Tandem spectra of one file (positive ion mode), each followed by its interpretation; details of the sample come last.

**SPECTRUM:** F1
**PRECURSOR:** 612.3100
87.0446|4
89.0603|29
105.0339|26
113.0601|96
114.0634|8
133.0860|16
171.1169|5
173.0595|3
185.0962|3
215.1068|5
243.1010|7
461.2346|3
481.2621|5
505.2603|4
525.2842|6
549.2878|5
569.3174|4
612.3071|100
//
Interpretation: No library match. No confident formula. Fragments with one fitting formula: 171.1169 C13H15+, 89.0603 C4H9O2+. Elutes at 12.9 min.

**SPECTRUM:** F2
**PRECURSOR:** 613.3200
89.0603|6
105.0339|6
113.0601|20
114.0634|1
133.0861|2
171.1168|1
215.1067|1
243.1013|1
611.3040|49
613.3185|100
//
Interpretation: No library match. No confident formula. Fragments with one fitting formula: 113.0601 C6H9O2+, 89.0603 C4H9O2+. Elutes at 12.9 min.

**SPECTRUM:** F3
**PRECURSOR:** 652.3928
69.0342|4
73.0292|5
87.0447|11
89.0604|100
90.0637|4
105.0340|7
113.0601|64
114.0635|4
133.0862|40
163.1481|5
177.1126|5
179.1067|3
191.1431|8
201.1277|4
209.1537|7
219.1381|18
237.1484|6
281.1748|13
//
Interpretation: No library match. Formula candidates: C31H58NO13+ (94% of fragment height). Fragments with one fitting formula: 163.1481 C12H19+, 113.0601 C6H9O2+, 89.0604 C4H9O2+, 87.0447 C4H7O2+. Elutes at 12.9 min.

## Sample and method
Source: Theonella swinhoei
Instrument: Q Exactive
Strain: yellow chemotype
Dataset: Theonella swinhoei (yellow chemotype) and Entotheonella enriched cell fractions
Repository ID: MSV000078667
